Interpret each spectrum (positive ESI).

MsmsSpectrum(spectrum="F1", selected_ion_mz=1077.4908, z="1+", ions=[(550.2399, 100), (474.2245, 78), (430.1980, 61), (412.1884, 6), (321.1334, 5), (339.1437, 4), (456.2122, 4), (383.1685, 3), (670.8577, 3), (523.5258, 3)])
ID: C58H74N2NaO16+; most likely C29H37NO8 as [2M+Na]+. No structure assigned. Class: Isoindoles and derivatives. Another ion of the same compound would help confirm this. Confidence 0.89. Retention 196 s.
Assigned peaks: 412.1884 = C25H27NNaO3+; 321.1334 = C17H21O6+

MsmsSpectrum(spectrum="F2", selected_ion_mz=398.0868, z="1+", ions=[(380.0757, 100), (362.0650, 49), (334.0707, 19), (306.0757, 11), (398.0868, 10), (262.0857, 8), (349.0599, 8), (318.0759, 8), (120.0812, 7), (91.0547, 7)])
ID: Ion formula probably C20H16NO8+. This scan alone may not settle the call. Retention 182 s.

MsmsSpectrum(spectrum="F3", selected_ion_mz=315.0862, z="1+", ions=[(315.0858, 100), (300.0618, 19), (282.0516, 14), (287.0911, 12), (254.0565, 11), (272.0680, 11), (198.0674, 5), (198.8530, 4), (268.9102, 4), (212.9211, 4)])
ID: C17H15O6+; most likely C17H14O6 as [M+H]+. No structure assigned. Retention 187 s.

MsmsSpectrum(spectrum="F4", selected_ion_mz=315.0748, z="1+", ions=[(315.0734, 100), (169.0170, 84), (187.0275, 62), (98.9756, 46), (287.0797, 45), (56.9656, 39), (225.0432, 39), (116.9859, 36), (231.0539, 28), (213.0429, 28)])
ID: Probably not a sample metabolite as such: calcium adduct ion, CaC13H18NO4Na+. Confidence 0.67. Retention 39 s.

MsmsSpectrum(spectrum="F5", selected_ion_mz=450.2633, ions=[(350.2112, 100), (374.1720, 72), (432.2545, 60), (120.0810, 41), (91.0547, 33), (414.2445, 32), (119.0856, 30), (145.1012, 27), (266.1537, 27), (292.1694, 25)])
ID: C28H36NO4+; most likely C28H35NO4 as [M+H]+. No structure assigned. Confidence 0.74. Retention 193 s.
Chance of each structure for C28H35NO4 [M+H]+: 11% 7-deoxy-cytochalasin z7, CC1=CC2C=CCC(C)C(O)C(C)C=CC(=O)OC23C(=O)NC(Cc2ccccc2)C3C1C; 89% none of these
Assigned peaks: 432.2545 = C28H34NO3+ (loss of H2O); 414.2445 = C28H32NO2+ (loss of 2 H2O); 350.2112 = C23H28NO2+ (loss of C5H8O2); 292.1694 = C20H22NO+ (loss of C8H14O3); 266.1537 = C18H20NO+ (loss of C10H16O3); 145.1012 = C11H13+; 120.0810 = C8H10N+; 119.0856 = C9H11+; 91.0547 = C7H7+

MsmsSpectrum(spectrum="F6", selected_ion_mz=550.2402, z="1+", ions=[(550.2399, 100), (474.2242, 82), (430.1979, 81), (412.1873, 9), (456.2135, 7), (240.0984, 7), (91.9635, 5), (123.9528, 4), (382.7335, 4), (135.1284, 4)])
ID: C29H37NNaO8+; most likely C29H37NO8 as [M+Na]+. No structure assigned. Confidence 0.94. Retention 180 s.
Chance of each structure for C29H37NO8 [M+Na]+: 41% COC(=O)OC12C(=O)NC(Cc3ccccc3)C1C(C)C1(C)OC1C2C=CCC(C)C(=O)C(C)(O)CC=O; 9% Cytochalasin Z19, C=C1C(C)C2C(Cc3ccccc3)NC(=O)C2(OC(=O)OC)C(C=CCC(C)C(=O)C(C)(O)CC=O)C1O; 50% none of these

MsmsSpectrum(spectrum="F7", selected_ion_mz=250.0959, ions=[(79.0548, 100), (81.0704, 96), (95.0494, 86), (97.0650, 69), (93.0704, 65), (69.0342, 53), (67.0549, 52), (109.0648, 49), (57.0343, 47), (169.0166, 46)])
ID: Fragments with one fitting formula: 109.0648 C7H9O+, 97.0650 C6H9O+, 95.0494 C6H7O+, 93.0704 C7H9+, 81.0704 C6H9+, 79.0548 C6H7+, 69.0342 C4H5O+, 67.0549 C5H7+, 57.0343 C3H5O+. Retention 37 s.

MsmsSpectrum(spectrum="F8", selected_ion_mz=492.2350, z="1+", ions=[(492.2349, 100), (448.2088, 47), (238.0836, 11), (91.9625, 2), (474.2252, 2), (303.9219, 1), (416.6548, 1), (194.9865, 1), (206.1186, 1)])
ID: C27H35NNaO6+; most likely C27H35NO6 as [M+Na]+. No structure assigned. Another ion of the same compound would help confirm this. Confidence 0.78. Retention 181 s.
Assigned peaks: 492.2349 = C27H35NNaO6+ precursor; 448.2088 = C25H31NNaO5+ (loss of C2H4O); 238.0836 = C13H13NNaO2+

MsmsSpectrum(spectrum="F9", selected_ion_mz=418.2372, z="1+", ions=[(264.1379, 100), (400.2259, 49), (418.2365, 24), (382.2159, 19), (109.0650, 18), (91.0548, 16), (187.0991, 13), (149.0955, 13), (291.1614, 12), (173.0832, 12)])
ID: Ion formula probably C27H32NO3+. Confidence 0.88. Retention 179 s.
Assigned peaks: 418.2365 = C27H32NO3+ precursor; 382.2159 = C27H28NO+ (loss of 2 H2O); 291.1614 = C20H21NO+•; 264.1379 = C18H18NO+ (loss of C9H14O2); 187.0991 = C12H13NO+•; 173.0832 = C11H11NO+•; 149.0955 = C10H13O+; 109.0650 = C7H9O+; 91.0548 = C7H7+

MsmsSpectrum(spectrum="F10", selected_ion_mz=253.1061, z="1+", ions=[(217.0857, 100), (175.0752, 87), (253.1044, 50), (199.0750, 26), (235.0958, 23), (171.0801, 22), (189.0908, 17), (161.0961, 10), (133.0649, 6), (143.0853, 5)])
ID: Ion formula probably C13H17O5+. Confidence 0.65. Retention 52 s.
Assigned peaks: 217.0857 = C13H13O3+ (loss of 2 H2O); 199.0750 = C13H11O2+ (loss of 3 H2O); 189.0908 = C12H13O2+ (loss of CH2O2 + H2O); 175.0752 = C11H11O2+ (loss of C2H6O3); 171.0801 = C12H11O+ (loss of CH6O4); 161.0961 = C11H13O+ (loss of C2H4O4); 143.0853 = C11H11+ (loss of C2H6O5); 133.0649 = C9H9O+ (loss of C4H8O4)

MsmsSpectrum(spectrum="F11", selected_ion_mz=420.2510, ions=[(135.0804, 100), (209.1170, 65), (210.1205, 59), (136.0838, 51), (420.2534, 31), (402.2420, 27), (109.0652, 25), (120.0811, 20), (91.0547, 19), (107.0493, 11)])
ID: Ion formula probably C27H34NO3+. This scan alone may not settle the call. Confidence 0.75. Retention 201 s.
Assigned peaks: 420.2534 = C27H34NO3+ precursor; 402.2420 = C27H32NO2+ (loss of H2O); 209.1170 = C12H17O3+; 135.0804 = C9H11O+; 120.0811 = C8H10N+; 109.0652 = C7H9O+; 107.0493 = C7H7O+; 91.0547 = C7H7+

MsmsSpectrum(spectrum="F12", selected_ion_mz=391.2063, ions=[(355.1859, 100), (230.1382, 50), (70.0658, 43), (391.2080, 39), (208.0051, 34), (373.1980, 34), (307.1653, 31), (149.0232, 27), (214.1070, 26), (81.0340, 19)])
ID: C17H31N2O8+; most likely C17H30N2O8 as [M+H]+. No structure assigned. Confidence 0.78. Retention 43 s.
Assigned peaks: 391.2080 = C17H31N2O8+ precursor; 373.1980 = C17H29N2O7+ (loss of H2O); 355.1859 = C17H27N2O6+ (loss of 2 H2O); 307.1653 = C16H23N2O4+ (loss of CH8O4); 214.1070 = C10H16NO4+ (loss of C7H15NO4); 149.0232 = C8H5O3+; 81.0340 = C5H5O+; 70.0658 = C4H8N+

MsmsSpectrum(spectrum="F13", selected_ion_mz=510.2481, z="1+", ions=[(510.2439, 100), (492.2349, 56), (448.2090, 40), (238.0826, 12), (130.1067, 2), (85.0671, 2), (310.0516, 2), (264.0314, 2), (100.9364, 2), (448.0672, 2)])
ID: Tentative formulas, best first: C24H41KNO8+ 0.16. Retention 165 s.

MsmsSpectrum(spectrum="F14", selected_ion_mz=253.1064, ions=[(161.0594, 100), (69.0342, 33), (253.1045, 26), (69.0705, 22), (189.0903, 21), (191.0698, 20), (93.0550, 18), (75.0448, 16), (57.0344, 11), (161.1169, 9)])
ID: C13H17O5+; most likely C13H16O5 as [M+H]+. No structure assigned. Confidence 0.88. Retention 93 s.
Assigned peaks: 191.0698 = C11H11O3+ (loss of C2H6O2); 161.0594 = C10H9O2+ (loss of C3H8O3); 93.0550 = C3H9O3+ (loss of C10H8O2); 75.0448 = C3H7O2+ (loss of C10H10O3); 69.0705 = C5H9+ (loss of C8H8O5); 69.0342 = C4H5O+ (loss of C9H12O4); 57.0344 = C3H5O+ (loss of C10H12O4)

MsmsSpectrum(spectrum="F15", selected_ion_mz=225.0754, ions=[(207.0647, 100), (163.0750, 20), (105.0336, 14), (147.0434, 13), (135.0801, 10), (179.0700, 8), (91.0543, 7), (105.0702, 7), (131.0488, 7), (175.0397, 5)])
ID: C11H13O5+; most likely C11H12O5 as [M+H]+. No structure assigned. Retention 93 s.

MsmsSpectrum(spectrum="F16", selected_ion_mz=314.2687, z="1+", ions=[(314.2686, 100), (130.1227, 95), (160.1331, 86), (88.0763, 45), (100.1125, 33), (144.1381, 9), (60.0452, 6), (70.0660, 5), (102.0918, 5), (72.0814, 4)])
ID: [M+H]+ of C18H35NO3; a weak lead is CCCN(CC)CC1COC2(CCC(C(C)(C)CO)CC2)O1 or something close to it. Confidence 0.51. Retention 200 s.
Assigned peaks: 314.2686 = C18H36NO3+ precursor; 160.1331 = C8H18NO2+ (loss of C10H18O); 144.1381 = C8H18NO+ (loss of C10H18O2); 130.1227 = C7H16NO+ (loss of C11H20O2); 102.0918 = C5H12NO+; 100.1125 = C6H14N+; 88.0763 = C4H10NO+; 72.0814 = C4H10N+; 70.0660 = C4H8N+; 60.0452 = C2H6NO+

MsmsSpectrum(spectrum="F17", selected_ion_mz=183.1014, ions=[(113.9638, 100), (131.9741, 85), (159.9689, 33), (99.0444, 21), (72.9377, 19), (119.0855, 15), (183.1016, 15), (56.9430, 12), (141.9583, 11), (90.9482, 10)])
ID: C10H15O3+; most likely C10H14O3 as [M+H]+. No structure assigned. Much of the strong signal is not assigned to this ion. Retention 63 s.

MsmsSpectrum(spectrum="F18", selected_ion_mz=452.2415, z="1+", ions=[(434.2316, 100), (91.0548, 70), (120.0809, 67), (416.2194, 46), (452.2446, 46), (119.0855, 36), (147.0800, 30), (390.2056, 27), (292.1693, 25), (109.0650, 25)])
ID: Ion formula probably C27H34NO5+. Another ion of the same compound would help confirm this. Confidence 0.87. Retention 181 s.
Assigned peaks: 452.2446 = C27H34NO5+ precursor; 292.1693 = C20H22NO+ (loss of C7H12O4); 147.0800 = C10H11O+; 120.0809 = C8H10N+; 119.0855 = C9H11+; 109.0650 = C7H9O+; 91.0548 = C7H7+

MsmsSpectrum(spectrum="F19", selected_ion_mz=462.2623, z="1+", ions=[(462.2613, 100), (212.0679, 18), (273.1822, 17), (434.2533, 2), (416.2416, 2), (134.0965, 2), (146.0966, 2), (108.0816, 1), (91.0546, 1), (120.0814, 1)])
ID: Fragments with one fitting formula: 146.0966 C10H12N+, 134.0965 C9H12N+, 120.0814 C8H10N+, 108.0816 C7H10N+, 91.0546 C7H7+. Retention 209 s.

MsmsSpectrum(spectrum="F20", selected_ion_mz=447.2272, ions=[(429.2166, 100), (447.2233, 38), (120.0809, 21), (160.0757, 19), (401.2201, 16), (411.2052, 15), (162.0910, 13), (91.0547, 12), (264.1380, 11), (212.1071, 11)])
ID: C27H31N2O4+; most likely C27H30N2O4 as [M+H]+. No structure assigned. Confidence 0.75. Retention 167 s.
Assigned peaks: 429.2166 = C27H29N2O3+ (loss of H2O); 264.1380 = C18H18NO+ (loss of C9H13NO3); 212.1071 = C14H14NO+; 162.0910 = C10H12NO+; 160.0757 = C10H10NO+; 120.0809 = C8H10N+; 91.0547 = C7H7+

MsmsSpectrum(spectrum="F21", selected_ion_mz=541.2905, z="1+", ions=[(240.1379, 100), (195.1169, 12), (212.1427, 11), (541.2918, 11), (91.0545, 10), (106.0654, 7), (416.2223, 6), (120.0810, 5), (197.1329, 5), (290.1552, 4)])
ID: Ion formula probably C30H41N2O7+. Confidence 0.54. Retention 190 s.
Chance of each structure for C30H37NO7 [M+NH4]+: 7% 19,20-Epoxycytochalasin Q, CC(=O)OC1C2OC2C(C)(O)C(=O)C(C)CC=CC2C3OC3(C)C(C)C3C(Cc4ccccc4)NC(=O)C213; 4% 19,20-Epoxycytochalasin D, C=C1C(C)C2C(Cc3ccccc3)NC(=O)C23C(C=CCC(C)C(=O)C(C)(O)C2OC2C3OC(C)=O)C1O; 89% none of these
Assigned peaks: 541.2918 = C30H41N2O7+ precursor; 416.2223 = C27H30NO3+ (loss of C3H11NO4); 240.1379 = C16H18NO+; 197.1329 = C15H17+; 195.1169 = C15H15+; 120.0810 = C8H10N+; 106.0654 = C7H8N+; 91.0545 = C7H7+

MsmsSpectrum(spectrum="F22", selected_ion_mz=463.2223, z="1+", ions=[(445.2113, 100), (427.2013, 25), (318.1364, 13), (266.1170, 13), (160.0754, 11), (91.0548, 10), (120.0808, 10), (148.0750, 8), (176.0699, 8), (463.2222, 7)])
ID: C27H31N2O5+; most likely C27H30N2O5 as [M+H]+. No structure assigned. Retention 152 s.

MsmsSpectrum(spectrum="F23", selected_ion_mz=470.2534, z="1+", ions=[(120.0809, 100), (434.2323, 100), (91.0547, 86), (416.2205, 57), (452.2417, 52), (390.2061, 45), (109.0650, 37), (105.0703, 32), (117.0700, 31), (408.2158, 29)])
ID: C27H36NO6+; most likely C27H35NO6 as [M+H]+. No structure assigned. Confidence 0.85. Retention 159 s.
Chance of each structure for C27H35NO6 [M+H]+: 12% CC(CC=CC1C2OC2(C)C(C)C2C(Cc3ccccc3)NC(=O)C12O)C(=O)C(C)(O)CC=O (in silico); 88% none of these
Assigned peaks: 434.2323 = C27H32NO4+ (loss of 2 H2O); 416.2205 = C24H32O6+•; 390.2061 = C25H28NO3+ (loss of C2H8O3); 120.0809 = C8H10N+; 117.0700 = C9H9+; 109.0650 = C7H9O+; 105.0703 = C8H9+; 91.0547 = C7H7+

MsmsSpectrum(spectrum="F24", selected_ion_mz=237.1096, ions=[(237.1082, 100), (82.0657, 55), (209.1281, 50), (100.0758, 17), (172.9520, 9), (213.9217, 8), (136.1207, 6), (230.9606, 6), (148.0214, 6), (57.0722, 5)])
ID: Fragments with one fitting formula: 100.0758 C5H10NO+. Retention 72 s.

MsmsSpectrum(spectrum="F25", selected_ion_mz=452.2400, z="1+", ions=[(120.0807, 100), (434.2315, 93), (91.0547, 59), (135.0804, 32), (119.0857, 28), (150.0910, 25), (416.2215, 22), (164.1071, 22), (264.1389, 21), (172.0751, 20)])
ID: Losses from the precursor: H2O to 434.2315, 2 H2O to 416.2215. Fragments with one fitting formula: 120.0807 C8H10N+, 119.0857 C9H11+, 91.0547 C7H7+. Tentative formulas, best first: C25H35NNaO5+ 0.10. Retention 174 s.

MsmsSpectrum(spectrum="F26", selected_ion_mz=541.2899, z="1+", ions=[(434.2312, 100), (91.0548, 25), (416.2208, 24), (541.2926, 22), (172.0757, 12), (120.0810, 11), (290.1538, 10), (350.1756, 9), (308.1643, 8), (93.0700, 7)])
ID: C30H41N2O7+; most likely C30H37NO7 as [M+NH4]+. No structure assigned. Confidence 0.84. Retention 177 s.
Assigned peaks: 541.2926 = C30H41N2O7+ precursor; 434.2312 = C24H34O7+•; 416.2208 = C24H32O6+•; 350.1756 = C22H24NO3+ (loss of C8H17NO4); 308.1643 = C20H22NO2+; 290.1538 = C20H20NO+; 172.0757 = C11H10NO+; 120.0810 = C8H10N+; 93.0700 = C7H9+; 91.0548 = C7H7+

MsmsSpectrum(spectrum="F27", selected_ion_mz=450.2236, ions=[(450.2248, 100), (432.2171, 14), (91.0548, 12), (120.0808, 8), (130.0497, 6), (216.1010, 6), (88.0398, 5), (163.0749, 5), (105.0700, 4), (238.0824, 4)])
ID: Fragments with one fitting formula: 130.0497 C5H8NO3+, 120.0808 C8H10N+, 105.0700 C8H9+, 91.0548 C7H7+, 88.0398 C3H6NO2+. Retention 167 s.

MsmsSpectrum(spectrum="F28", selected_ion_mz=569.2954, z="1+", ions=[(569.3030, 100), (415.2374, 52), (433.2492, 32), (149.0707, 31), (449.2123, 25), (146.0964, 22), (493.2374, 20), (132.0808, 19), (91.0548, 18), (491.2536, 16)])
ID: Fragments with one fitting formula: 146.0964 C10H12N+, 132.0808 C9H10N+, 91.0548 C7H7+. Retention 160 s.

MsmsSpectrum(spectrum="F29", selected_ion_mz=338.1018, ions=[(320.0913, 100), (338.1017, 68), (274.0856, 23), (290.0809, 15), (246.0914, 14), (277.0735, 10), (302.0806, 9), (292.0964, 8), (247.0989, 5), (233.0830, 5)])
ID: C19H16NO5+; most likely C19H15NO5 as [M+H]+. No structure assigned. Confidence 0.87. Retention 184 s.
Assigned peaks: 338.1017 = C19H16NO5+ precursor; 320.0913 = C19H14NO4+ (loss of H2O); 302.0806 = C19H12NO3+ (loss of 2 H2O); 292.0964 = C18H14NO3+ (loss of CH2O2); 290.0809 = C18H12NO3+ (loss of CH4O2); 246.0914 = C17H12NO+ (loss of C2H4O4)

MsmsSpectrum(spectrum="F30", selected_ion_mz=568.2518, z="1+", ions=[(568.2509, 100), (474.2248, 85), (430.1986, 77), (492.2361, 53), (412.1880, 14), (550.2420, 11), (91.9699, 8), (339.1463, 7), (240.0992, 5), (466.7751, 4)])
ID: Ion formula probably C29H39NNaO9+. Confidence 0.51. Retention 192 s.
Assigned peaks: 568.2509 = C29H39NNaO9+ precursor; 550.2420 = C29H37NNaO8+ (loss of H2O); 492.2361 = C27H35NNaO6+ (loss of C2H4O3); 474.2248 = C27H33NNaO5+ (loss of C2H6O4); 430.1986 = C25H29NNaO4+ (loss of C4H10O5); 240.0992 = C13H15NNaO2+

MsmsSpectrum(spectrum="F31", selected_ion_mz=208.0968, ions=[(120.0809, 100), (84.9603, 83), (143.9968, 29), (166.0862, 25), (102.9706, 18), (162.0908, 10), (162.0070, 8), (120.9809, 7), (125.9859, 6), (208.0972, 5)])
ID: [M+H]+ of C11H13NO3: N-acetylphenylalanine, CC(=O)NC(Cc1ccccc1)C(=O)O. Much of the strong signal is not assigned to this ion. Retention 85 s.

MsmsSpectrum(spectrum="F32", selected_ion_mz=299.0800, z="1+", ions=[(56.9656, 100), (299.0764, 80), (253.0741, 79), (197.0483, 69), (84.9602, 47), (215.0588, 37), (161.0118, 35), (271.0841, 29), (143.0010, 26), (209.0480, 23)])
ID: Probably not a sample metabolite as such: calcium adduct ion, CaC13H18NO3Na+. Confidence 0.61. Retention 48 s.

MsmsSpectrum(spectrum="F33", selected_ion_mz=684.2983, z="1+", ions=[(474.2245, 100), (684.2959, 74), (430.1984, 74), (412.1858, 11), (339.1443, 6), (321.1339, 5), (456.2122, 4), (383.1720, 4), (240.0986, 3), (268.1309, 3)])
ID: Tentative formulas, best first: C34H47NNaO12+ 0.22. Retention 154 s.

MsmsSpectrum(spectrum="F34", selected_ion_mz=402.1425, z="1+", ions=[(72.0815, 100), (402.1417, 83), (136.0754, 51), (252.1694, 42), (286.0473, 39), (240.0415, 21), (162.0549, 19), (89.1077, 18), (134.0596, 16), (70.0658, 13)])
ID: Ion formula probably C18H25KN3O5+. Confidence 0.51. Retention 47 s.
Assigned peaks: 402.1417 = C18H25KN3O5+ precursor; 286.0473 = C13H13KNO4+ (loss of C5H12N2O); 162.0549 = C9H8NO2+; 136.0754 = C8H10NO+; 134.0596 = C8H8NO+; 89.1077 = C4H13N2+; 72.0815 = C4H10N+; 70.0658 = C4H8N+

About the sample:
Species: Solanum tuberosum
Instrument: Orbitrap
Sample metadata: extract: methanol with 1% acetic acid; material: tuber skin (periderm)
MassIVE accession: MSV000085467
